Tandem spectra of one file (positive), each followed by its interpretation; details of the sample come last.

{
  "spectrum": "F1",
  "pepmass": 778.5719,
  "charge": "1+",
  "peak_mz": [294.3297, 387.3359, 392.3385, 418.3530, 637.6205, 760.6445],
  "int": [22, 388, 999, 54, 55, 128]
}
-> Ion formula C45H81NO7P+; adduct and structure open. This scan alone may not settle the call. Retention time: 3523 s.

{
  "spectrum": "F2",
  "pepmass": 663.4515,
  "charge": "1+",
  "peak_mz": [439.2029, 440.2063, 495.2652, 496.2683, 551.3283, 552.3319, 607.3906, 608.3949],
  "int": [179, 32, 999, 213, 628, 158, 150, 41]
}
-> [M+H]+ of C42H63O4P, probably Tris(2,4-di-tert-butylphenyl)phosphate, CC(C)(C)c1ccc(OP(=O)(Oc2ccc(C(C)(C)C)cc2C(C)(C)C)Oc2ccc(C(C)(C)C)cc2C(C)(C)C)c(C(C)(C)C)c1. Likely class: Organic phosphoric acids and derivatives. Confidence 0.84. Retention time: 3519 s.
Annotated peaks: 439.2029 = C26H32O4P+; 495.2652 = C30H40O4P+; 551.3283 = C34H48O4P+; 607.3906 = C38H56O4P+
Ranked candidates for C42H63O4P [M+H]+: Tris(2,4-di-tert-butylphenyl)phosphate, CC(C)(C)c1ccc(OP(=O)(Oc2ccc(C(C)(C)C)cc2C(C)(C)C)Oc2ccc(C(C)(C)C)cc2C(C)(C)C)c(C(C)(C)C)c1 (84%); other (16%)

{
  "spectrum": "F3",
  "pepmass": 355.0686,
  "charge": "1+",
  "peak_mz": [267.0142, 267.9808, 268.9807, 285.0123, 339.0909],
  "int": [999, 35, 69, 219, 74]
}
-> Reads as siloxane background ion. This scan alone may not settle the call. Confidence 0.93. Retention time: 3524 s.

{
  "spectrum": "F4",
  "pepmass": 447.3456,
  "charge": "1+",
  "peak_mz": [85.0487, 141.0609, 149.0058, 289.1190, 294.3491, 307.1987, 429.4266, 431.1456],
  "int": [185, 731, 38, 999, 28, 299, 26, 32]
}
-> Tentative composition C28H47O4+. This scan alone may not settle the call. Some main peaks are unassigned, so the spectrum may be mixed. Retention time: 3511 s.

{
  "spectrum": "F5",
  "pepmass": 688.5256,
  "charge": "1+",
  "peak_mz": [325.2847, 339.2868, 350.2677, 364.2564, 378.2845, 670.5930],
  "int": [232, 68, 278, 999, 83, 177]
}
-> Ion formula C38H75NO7P+; adduct and structure open. This scan alone may not settle the call. Some main peaks are unassigned, so the spectrum may be mixed. Retention time: 3395 s.

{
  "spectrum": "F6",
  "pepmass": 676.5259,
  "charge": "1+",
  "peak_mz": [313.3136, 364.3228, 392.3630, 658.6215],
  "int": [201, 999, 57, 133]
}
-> Tentative composition C37H75NO7P+. This scan alone may not settle the call. Retention time: 3457 s.

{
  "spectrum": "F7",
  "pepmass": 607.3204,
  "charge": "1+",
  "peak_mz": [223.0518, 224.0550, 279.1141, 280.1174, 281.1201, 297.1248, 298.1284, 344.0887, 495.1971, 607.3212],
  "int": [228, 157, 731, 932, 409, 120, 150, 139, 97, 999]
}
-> Tentative composition C33H51O6P2+. What was isolated is the M+2 isotope of that ion. Retention time: 3469 s.

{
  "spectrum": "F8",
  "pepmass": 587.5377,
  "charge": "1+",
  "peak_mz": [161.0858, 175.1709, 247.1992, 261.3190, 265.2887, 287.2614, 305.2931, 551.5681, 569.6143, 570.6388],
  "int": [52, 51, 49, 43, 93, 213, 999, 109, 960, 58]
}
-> Tentative composition C39H71O3+. This scan alone may not settle the call. Some main peaks are unassigned, so the spectrum may be mixed. Retention time: 3494 s.

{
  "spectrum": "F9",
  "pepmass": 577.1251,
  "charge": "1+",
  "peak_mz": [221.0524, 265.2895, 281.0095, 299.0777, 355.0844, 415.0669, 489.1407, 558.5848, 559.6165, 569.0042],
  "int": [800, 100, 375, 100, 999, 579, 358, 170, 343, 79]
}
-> Reads as siloxane background ion. This scan alone may not settle the call. Confidence 0.93. Retention time: 3520 s.

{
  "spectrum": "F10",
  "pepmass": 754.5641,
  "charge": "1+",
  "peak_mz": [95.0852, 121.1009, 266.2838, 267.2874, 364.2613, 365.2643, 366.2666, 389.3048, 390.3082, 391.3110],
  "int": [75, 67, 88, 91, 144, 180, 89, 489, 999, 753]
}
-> By mass alone: 121.1009 C9H13+, 95.0852 C7H11+. Retention time: 3451 s.

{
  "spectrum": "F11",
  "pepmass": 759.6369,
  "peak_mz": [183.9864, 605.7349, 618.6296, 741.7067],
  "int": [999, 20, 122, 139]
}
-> Tentative composition C43H88N2O6P+. This scan alone may not settle the call. Retention time: 3501 s.

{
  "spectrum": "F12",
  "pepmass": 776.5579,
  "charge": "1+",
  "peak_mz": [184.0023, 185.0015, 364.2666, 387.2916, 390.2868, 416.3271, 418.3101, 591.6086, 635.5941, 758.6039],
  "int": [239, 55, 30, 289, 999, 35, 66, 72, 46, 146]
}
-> Tentative composition C45H79NO7P+. Retention time: 3428 s.

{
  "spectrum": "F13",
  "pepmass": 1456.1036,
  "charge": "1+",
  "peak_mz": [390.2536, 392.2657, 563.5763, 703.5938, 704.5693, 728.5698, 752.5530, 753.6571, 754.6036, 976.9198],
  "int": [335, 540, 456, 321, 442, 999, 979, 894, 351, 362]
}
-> Tentative composition C82H157N2O14P2+. Another ion of the same compound would help confirm this. Some main peaks are unassigned, so the spectrum may be mixed. Retention time: 3497 s.

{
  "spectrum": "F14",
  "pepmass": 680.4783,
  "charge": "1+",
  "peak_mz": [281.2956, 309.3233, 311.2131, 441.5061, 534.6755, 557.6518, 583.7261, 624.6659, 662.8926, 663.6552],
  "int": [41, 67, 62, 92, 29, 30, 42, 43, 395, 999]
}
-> Tentative composition C42H67NO4P+. Another ion of the same compound would help confirm this. Some main peaks are unassigned, so the spectrum may be mixed. Retention time: 3523 s.

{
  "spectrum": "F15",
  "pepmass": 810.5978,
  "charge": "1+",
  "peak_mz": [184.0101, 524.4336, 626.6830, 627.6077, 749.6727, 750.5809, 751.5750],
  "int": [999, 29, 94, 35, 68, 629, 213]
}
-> Tentative composition C46H85NO8P+. This scan alone may not settle the call. Retention time: 3393 s.

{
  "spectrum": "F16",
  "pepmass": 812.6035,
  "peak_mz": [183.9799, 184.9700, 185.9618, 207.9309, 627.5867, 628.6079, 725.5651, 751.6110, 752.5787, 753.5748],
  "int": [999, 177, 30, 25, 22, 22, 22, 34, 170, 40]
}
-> Tentatively the lipid PC 38:4 (C46H84NO8P, [M+H]+). What was isolated is the M+2 isotope of that ion. Confidence 0.60. Retention time: 3390 s.

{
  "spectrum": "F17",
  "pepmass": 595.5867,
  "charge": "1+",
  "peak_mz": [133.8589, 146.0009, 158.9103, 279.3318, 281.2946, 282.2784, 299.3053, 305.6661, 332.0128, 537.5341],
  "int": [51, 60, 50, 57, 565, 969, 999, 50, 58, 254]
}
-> Candidate ion formulas, none certain: C36H75N4O2+ 0.39. Retention time: 3443 s.

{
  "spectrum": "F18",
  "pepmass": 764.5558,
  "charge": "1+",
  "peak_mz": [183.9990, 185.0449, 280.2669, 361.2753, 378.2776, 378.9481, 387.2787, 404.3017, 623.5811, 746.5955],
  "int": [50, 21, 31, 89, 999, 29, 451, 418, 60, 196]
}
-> Ion formula C44H79NO7P+; adduct and structure open. This scan alone may not settle the call. Retention time: 3431 s.

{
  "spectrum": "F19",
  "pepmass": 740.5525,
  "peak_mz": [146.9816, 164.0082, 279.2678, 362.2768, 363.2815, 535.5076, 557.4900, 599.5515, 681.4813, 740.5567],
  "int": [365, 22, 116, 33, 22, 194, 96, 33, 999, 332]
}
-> C40H80NNaO7P+; most likely C40H80NO7P as [M+Na]+. No structure assigned. Likely class: Glycerophospholipids. Confidence 0.86. Retention time: 3441 s.
Annotated peaks: 146.9816 = C2H5NaO4P+; 279.2678 = C19H35O+; 535.5076 = C35H67O3+; 681.4813 = C37H71NaO7P+; 740.5567 = C40H80NNaO7P+ (precursor)

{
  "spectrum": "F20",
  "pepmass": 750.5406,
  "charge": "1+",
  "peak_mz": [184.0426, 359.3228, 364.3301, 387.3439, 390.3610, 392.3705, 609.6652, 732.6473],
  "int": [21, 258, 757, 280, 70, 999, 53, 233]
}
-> Ion formula C43H77NO7P+; adduct and structure open. This scan alone may not settle the call. Some main peaks are unassigned, so the spectrum may be mixed. Retention time: 3412 s.

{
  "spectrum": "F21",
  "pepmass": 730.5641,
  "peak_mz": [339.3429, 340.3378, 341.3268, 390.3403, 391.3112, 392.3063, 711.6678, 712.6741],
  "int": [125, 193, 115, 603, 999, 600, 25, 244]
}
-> Tentative composition C41H79NO7P+. What was isolated is the M+2 isotope of that ion. Confidence 0.67. Retention time: 3487 s.

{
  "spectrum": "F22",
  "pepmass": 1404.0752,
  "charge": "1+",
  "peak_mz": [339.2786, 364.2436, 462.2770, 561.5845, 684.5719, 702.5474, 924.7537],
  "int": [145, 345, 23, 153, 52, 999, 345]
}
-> Tentative composition C78H153N2O14P2+. Another ion of the same compound would help confirm this. Some main peaks are unassigned, so the spectrum may be mixed. Retention time: 3473 s.

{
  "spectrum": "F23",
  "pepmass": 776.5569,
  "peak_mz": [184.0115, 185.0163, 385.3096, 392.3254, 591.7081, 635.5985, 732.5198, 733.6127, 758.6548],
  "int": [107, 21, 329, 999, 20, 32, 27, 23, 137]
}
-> Tentative composition C45H79NO7P+. This scan alone may not settle the call. Retention time: 3490 s.

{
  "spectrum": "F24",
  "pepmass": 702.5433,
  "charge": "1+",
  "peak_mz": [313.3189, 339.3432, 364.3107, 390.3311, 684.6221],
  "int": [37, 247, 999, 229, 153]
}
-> Ion formula C39H77NO7P+; adduct and structure open. Likely class: Glycerophospholipids. This scan alone may not settle the call. Confidence 0.97. Retention time: 3460 s.

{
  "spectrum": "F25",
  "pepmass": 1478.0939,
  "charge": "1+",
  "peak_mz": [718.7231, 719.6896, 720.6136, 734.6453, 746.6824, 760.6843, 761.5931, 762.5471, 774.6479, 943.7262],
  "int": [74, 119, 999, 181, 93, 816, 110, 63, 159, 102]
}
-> Tentative composition C82H156N2NaO14P2+. Another ion of the same compound would help confirm this. Some main peaks are unassigned, so the spectrum may be mixed. Retention time: 3473 s.

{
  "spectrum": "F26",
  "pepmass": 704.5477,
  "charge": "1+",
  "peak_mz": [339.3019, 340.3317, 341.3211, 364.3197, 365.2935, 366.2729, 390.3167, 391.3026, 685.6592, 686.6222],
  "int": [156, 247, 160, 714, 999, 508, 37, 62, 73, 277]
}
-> Tentative composition C39H77NO7P+. What was isolated is the M+2 isotope of that ion. Retention time: 3469 s.

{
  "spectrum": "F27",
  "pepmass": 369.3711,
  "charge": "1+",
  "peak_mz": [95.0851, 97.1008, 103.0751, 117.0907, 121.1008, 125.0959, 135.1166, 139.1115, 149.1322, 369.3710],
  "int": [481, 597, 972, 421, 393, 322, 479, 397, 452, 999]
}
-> [M+H]+ of C24H48O2; a weak lead is Methyl tricosanoate, CCCCCCCCCCCCCCCCCCCCCCC(=O)OC or something close to it. Likely class: Fatty Acyls. Confidence 0.52. Retention time: 3488 s.
Annotated peaks: 95.0851 = C7H11+; 97.1008 = C7H13+; 103.0751 = C5H11O2+; 117.0907 = C6H13O2+; 121.1008 = C9H13+; 125.0959 = C8H13O+; 135.1166 = C10H15+; 139.1115 = C9H15O+; 149.1322 = C11H17+; 369.3710 = C24H49O2+ (precursor)
Ranked candidates for C24H48O2 [M+H]+: Methyl tricosanoate, CCCCCCCCCCCCCCCCCCCCCCC(=O)OC (40%); Ethyl docosanoate, CCCCCCCCCCCCCCCCCCCCCC(=O)OCC (5%); other (55%)

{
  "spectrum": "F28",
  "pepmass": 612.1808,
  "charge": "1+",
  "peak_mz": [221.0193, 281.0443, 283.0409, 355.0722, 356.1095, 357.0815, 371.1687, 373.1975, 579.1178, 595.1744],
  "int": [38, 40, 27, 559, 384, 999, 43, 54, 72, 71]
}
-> Reads as siloxane background ion. This scan alone may not settle the call. Confidence 0.93. Retention time: 3523 s.

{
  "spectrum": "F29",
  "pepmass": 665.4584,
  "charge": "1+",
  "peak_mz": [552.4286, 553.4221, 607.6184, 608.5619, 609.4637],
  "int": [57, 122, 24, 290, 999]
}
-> Tentative composition C42H64O4P+. What was isolated is the M+2 isotope of that ion. Retention time: 3524 s.

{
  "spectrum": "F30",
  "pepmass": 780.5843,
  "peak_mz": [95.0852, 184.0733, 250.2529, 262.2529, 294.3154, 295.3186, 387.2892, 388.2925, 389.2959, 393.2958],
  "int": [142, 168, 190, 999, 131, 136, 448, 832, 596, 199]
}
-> By mass alone: 95.0852 C7H11+. Retention time: 3505 s.

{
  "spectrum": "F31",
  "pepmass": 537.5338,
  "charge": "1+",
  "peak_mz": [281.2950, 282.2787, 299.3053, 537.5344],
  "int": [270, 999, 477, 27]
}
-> [M+H]+ of C34H68N2O2; probably N-[2-(hexadecanoylamino)ethyl]hexadecanamide, CCCCCCCCCCCCCCCC(=O)NCCNC(=O)CCCCCCCCCCCCCCC or a near isomer. Likely class: Fatty Acyls. Confidence 0.73. Retention time: 3443 s.
Annotated peaks: 281.2950 = C18H37N2+; 282.2787 = C18H36NO+; 299.3053 = C18H39N2O+; 537.5344 = C34H69N2O2+ (precursor)
Ranked candidates for C34H68N2O2 [M+H]+: N-[2-(hexadecanoylamino)ethyl]hexadecanamide, CCCCCCCCCCCCCCCC(=O)NCCNC(=O)CCCCCCCCCCCCCCC (73%); 2-hexyl-N-[2-(2-hexyldecanoylamino)ethyl]decanamide, CCCCCCCCC(CCCCCC)C(=O)NCCNC(=O)C(CCCCCC)CCCCCCCC (4%); other (23%)

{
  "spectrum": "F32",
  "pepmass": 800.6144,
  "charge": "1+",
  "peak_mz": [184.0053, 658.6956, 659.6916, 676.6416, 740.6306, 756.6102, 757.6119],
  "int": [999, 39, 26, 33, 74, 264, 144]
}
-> Tentative composition C45H87NO8P+. This scan alone may not settle the call. Some main peaks are unassigned, so the spectrum may be mixed. Retention time: 3458 s.

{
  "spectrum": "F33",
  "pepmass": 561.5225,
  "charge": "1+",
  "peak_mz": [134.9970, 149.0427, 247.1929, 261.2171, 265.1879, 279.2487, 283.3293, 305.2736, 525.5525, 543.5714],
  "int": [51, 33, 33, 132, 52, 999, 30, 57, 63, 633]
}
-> Tentative composition C37H69O3+. This scan alone may not settle the call. Some main peaks are unassigned, so the spectrum may be mixed. Retention time: 3470 s.

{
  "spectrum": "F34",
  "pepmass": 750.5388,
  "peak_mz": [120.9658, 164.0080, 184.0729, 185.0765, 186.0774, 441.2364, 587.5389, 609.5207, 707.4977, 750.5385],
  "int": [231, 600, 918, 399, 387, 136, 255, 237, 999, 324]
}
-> Tentative composition C41H78NNaO7P+. Likely class: Glycerophospholipids. This scan alone may not settle the call. Confidence 0.88. Retention time: 3498 s.
Annotated peaks: 164.0080 = C2H8NNaO4P+; 441.2364 = C21H39NaO6P+; 587.5389 = C39H71O3+; 707.4977 = C39H73NaO7P+; 750.5385 = C41H78NNaO7P+ (precursor)

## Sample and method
Source: Homo sapiens
Mass spectrometer: LTQ Orbitrap Velos
Treatment: MERS-CoV delta35 mutant infection
Material: Calu-3 2B4 cells
Method: lipidomics, positive mode
Time: 3 hours
Title: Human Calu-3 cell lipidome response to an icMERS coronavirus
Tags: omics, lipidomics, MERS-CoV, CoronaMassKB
